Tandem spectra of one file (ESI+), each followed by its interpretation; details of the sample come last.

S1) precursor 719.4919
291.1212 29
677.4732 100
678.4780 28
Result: Ion formula probably C36H72NaO12+. Another ion of the same compound would help confirm this. tR 1175 s.

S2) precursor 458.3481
57.0694 3
69.0699 2
71.0854 15 C5H11+
85.1011 15 C6H13+
87.0441 2
89.0596 58
91.0541 2
93.0698 6 C7H9+
97.1016 2
105.0698 2
107.0706 4 C4H11O3+
119.0487 3
119.0853 2
121.0648 100 C8H9O+
133.0860 38
135.0807 12 C9H11O+
139.0756 4 C8H11O2+
147.0807 13 C10H11O+
149.0963 17 C10H13O+
161.0961 2
163.1120 10 C11H15O+
165.0912 49 C10H13O2+
177.1119 3
177.1273 3
209.1172 10 C12H17O3+
247.2052 2
291.2319 8
315.1808 6 C16H27O6+
328.9907 2
329.9966 2
331.9960 3
365.9711 5
366.9772 5
367.9702 10
Result: [M+NH4]+ of C25H44O6; a weak lead is CCCCCCCCCc1ccc(OCCOCCOCCOCCOCCO)cc1 or something close to it. Likely class: Benzene and substituted derivatives. tR 1176 s.
Candidates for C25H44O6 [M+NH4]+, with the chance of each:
  CCCCCCC(C)(C)c1ccc(OCCOCCOCCOCCOCCO)cc1 (0.28)
  CCCCCCCCCc1ccc(OCCOCCOCCOCCOCCO)cc1 (0.14)
  not listed (0.58)

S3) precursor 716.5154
59.0485 7 C3H7O+
89.0596 29 C4H9O2+
117.0545 100 C5H9O3+
129.1201 4
133.0862 21 C6H13O3+
137.9823 4
155.9909 3
161.0798 4 C7H13O4+
175.7870 6
190.2385 4
213.2193 4
220.9543 3
268.0603 4
278.9868 3
328.8940 4
526.0200 3
558.3768 4
572.0906 4
Result: [M+NH4]+ of C35H70O13; a weak lead is CCCCCCCCCCCCOCCOCCOCCOCCOCCOCCOCCOCCOCCOCCOCC(=O)OC or something close to it. tR 1190 s.
Candidates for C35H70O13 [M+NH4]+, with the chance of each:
  CCCCCCCCCCCCOCCOCCOCCOCCOCCOCCOCCOCCOCCOCCOCC(=O)OC (0.62)
  not listed (0.38)

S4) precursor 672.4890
59.0490 8 C3H7O+
87.0438 4
89.0596 28 C4H9O2+
107.0701 2
117.0546 100 C5H9O3+
118.0578 5
133.0860 17 C6H13O3+
161.0809 6 C7H13O4+
177.1123 2
Result: [M+NH4]+ of C33H66O12; a weak lead is CCCCCCCCCCCCOCCOCCOCCOCCOCCOCCOCCOCCOCCOCC(=O)OC or something close to it. Likely class: Carboxylic acids and derivatives. tR 1193 s.
Candidates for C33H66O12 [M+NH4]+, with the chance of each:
  CCCCCCCCCCCCOCCOCCOCCOCCOCCOCCOCCOCCOCCOCC(=O)OC (0.69)
  not listed (0.31)

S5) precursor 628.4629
59.0490 6 C3H7O+
87.0439 4
89.0596 29 C4H9O2+
107.0701 2
117.0546 100 C5H9O3+
133.0860 20 C6H13O3+
161.0809 5 C7H13O4+
177.1117 2
Result: [M+NH4]+ of C31H62O11; a weak lead is CCCCCCCCCCCCOCCOCCOCCOCCOCCOCCOCCOCCOCC(=O)OC or something close to it. tR 1195 s.
Candidates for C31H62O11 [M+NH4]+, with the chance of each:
  CCCCCCCCCCCCOCCOCCOCCOCCOCCOCCOCCOCCOCC(=O)OC (0.67)
  not listed (0.33)

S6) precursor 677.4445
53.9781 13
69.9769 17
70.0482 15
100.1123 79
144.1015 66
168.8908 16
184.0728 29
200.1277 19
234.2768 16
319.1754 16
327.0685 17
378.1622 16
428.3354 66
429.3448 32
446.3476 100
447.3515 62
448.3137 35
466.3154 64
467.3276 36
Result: The ion is C33H66NaO12+. Another ion of the same compound would help confirm this. tR 1197 s.

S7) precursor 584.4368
89.0596 27 C4H9O2+
117.0544 100 C5H9O3+
133.0858 23 C6H13O3+
156.8044 4
161.0808 7 C7H13O4+
190.9315 4
218.1363 5
222.8419 4
497.1848 5
512.3217 4
538.6808 6
571.3793 8
Result: [M+NH4]+ of C29H58O10; a weak lead is CCCCCCCCCCCCOCCOCCOCCOCCOCCOCCOCCOCC(=O)OC or something close to it. tR 1198 s.
Candidates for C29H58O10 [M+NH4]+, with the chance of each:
  CCCCCCCCCCCCOCCOCCOCCOCCOCCOCCOCCOCC(=O)OC (0.60)
  not listed (0.40)

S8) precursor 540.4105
59.0490 6 C3H7O+
71.0854 2
87.0440 2
89.0596 26 C4H9O2+
117.0546 100 C5H9O3+
118.0579 5
133.0860 20 C6H13O3+
161.0810 6 C7H13O4+
177.1125 3
Result: Likely CCCCCCCCCCCCOCCOCCOCCOCCOCCOCCOCC(=O)OC or a close isomer (C27H54O9, [M+NH4]+). Likely class: Carboxylic acids and derivatives. tR 1203 s.
Candidates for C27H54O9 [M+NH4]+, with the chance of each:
  CCCCCCCCCCCCOCCOCCOCCOCCOCCOCCOCC(=O)OC (0.76)
  not listed (0.24)

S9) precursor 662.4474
57.0698 2
59.0490 10 C3H7O+
71.0854 10 C5H11+
85.1011 8 C6H13+
87.0440 6 C4H7O2+
89.0597 4
117.0547 100 C5H9O3+
121.0649 9 C8H9O+
147.0807 8 C10H11O+
149.0956 2
161.0808 5 C7H13O4+
165.0914 4
247.2061 26 C17H27O+
291.2325 13 C19H31O2+
Result: [M+NH4]+ of C34H60O11; a weak lead is CCCCCCCCCc1ccc(OCCOCCOCCOCCOCCOCCOCCOCCOCC(=O)OC)cc1 or something close to it. tR 1206 s.
Candidates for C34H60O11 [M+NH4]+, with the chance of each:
  CCCCCCCCCc1ccc(OCCOCCOCCOCCOCCOCCOCCOCCOCC(=O)OC)cc1 (0.40)
  CCCCCCCCCc1ccc(OCCOCCOCCOCCOCCOCCOCCOCCOCCC(=O)O)cc1 (0.05)
  CCC(C)(C)CC(C)(C)c1ccc(OCCOCCOCCOCCOCCOCCOCCOCCOCC(=O)OC)cc1 (in silico) (0.03)
  not listed (0.52)

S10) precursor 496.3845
59.0490 6 C3H7O+
71.0855 3
85.1012 2
87.0439 3
89.0596 21 C4H9O2+
117.0546 100 C5H9O3+
118.0579 4
131.0703 3
133.0860 16 C6H13O3+
161.0810 6 C7H13O4+
177.1124 3
Result: Likely CCCCCCCCCCCCOCCOCCOCCOCCOCCOCC(=O)OC or a close isomer (C25H50O8, [M+NH4]+). Likely class: Carboxylic acids and derivatives. tR 1207 s.
Candidates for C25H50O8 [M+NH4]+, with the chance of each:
  CCCCCCCCCCCCOCCOCCOCCOCCOCCOCC(=O)OC (0.73)
  not listed (0.27)

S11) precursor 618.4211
57.0697 2
59.0490 9 C3H7O+
71.0854 9 C5H11+
85.1010 7 C6H13+
87.0439 6 C4H7O2+
89.0596 3
117.0546 100 C5H9O3+
118.0577 3
121.0648 8 C8H9O+
147.0805 6 C10H11O+
149.0964 2
161.0811 5 C7H13O4+
165.0909 4 C10H13O2+
247.2059 24 C17H27O+
248.2090 3
291.2321 12 C19H31O2+
Result: [M+NH4]+ of C32H56O10; a weak lead is CCCCCCCCCc1ccc(OCCOCCOCCOCCOCCOCCOCCOCC(=O)OC)cc1 or something close to it. Likely class: Phenol ethers. tR 1209 s.
Candidates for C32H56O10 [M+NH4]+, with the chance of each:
  CCCCCCCCCc1ccc(OCCOCCOCCOCCOCCOCCOCCOCC(=O)OC)cc1 (0.35)
  CCCCCCCCCc1ccc(OCCOCCOCCOCCOCCOCCOCCOCCC(=O)O)cc1 (0.07)
  not listed (0.58)

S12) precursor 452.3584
59.0490 5 C3H7O+
71.0854 3
85.1010 2
87.0440 3
89.0595 15 C4H9O2+
103.0388 2
107.0702 2
117.0546 100 C5H9O3+
118.0578 5
121.0859 4
131.0703 4
133.0860 17 C6H13O3+
161.0810 4 C7H13O4+
207.1228 2
267.1440 2
Result: [M+NH4]+ of C23H46O7; a weak lead is CCCCCCCCCCCCOCCOCCOCCOCCOCC(=O)OC or something close to it. tR 1210 s.
Candidates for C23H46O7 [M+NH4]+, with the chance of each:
  CCCCCCCCCCCCOCCOCCOCCOCCOCC(=O)OC (0.62)
  CCCCCCCCCCCCOCCOCCOCCOCCOCCC(=O)O (0.04)
  not listed (0.34)

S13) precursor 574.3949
57.0698 2
59.0490 9 C3H7O+
71.0854 10 C5H11+
85.1011 8 C6H13+
87.0439 5 C4H7O2+
89.0597 3
117.0547 100 C5H9O3+
118.0581 6
121.0649 10 C8H9O+
133.0862 2
135.0805 2
147.0807 6 C10H11O+
149.0960 2
161.0811 5 C7H13O4+
165.0913 5 C10H13O2+
247.2061 22 C17H27O+
248.2096 5
291.2324 10 C19H31O2+
292.2365 3
Result: [M+NH4]+ of C30H52O9; a weak lead is CCCCCCCCCc1ccc(OCCOCCOCCOCCOCCOCCOCC(=O)OC)cc1 or something close to it. tR 1212 s.
Candidates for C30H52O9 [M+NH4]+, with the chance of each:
  CCCCCCCCCc1ccc(OCCOCCOCCOCCOCCOCCOCC(=O)OC)cc1 (0.41)
  CCCCCCCCCc1ccc(OCCOCCOCCOCCOCCOCCOCCC(=O)O)cc1 (0.19)
  not listed (0.40)

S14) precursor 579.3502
111.0061 10 C3H4NaO3+
111.0412 13 C4H8NaO2+
115.0866 13
155.0316 43 C5H8NaO4+
155.0682 12 C6H12NaO3+
183.0637 10 C7H12NaO4+
183.1000 8 C8H16NaO3+
199.0577 58 C7H12NaO5+
199.0939 14 C8H16NaO4+
216.0602 17
216.0986 9
227.0891 32 C9H16NaO5+
227.1261 9 C10H20NaO4+
243.0843 24 C9H16NaO6+
246.0729 9
271.1513 13 C12H24NaO5+
287.1475 13
315.1413 25 C13H24NaO7+
331.1363 13 C13H24NaO8+
359.1744 10
453.2108 23 C21H34NaO9+
493.1836 10
493.2560 100
494.2597 25
Result: The ion is C30H52NaO9+. Another ion of the same compound would help confirm this. tR 1212 s.

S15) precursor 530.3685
57.0698 2
59.0491 8 C3H7O+
71.0854 10 C5H11+
85.1012 7 C6H13+
87.0440 5 C4H7O2+
89.0596 3
117.0547 100 C5H9O3+
118.0581 3
121.0649 13 C8H9O+
131.0704 2
135.0807 3
147.0808 5 C10H11O+
149.0963 2
161.0811 4 C7H13O4+
165.0913 7 C10H13O2+
247.2061 21 C17H27O+
248.2097 2
291.2325 11 C19H31O2+
Result: [M+NH4]+ of C28H48O8; a weak lead is CCCCCCCCCc1ccc(OCCOCCOCCOCCOCCOCC(=O)OC)cc1 or something close to it. tR 1217 s.
Candidates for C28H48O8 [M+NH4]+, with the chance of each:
  CCCCCCCCCc1ccc(OCCOCCOCCOCCOCCOCC(=O)OC)cc1 (0.27)
  CCCCCCC(C)(C)c1ccc(OCCOCCOCCOCCOCCOCC(=O)OC)cc1 (in silico) (0.09)
  not listed (0.64)

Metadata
Source given for the study: environmental samples
Instrument: Q Exactive
Preparation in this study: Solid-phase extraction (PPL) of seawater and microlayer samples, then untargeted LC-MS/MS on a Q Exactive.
Setting: seaspray mesocosm
Extract: solid-phase extraction (PPL)
Material: total organic matter
Study: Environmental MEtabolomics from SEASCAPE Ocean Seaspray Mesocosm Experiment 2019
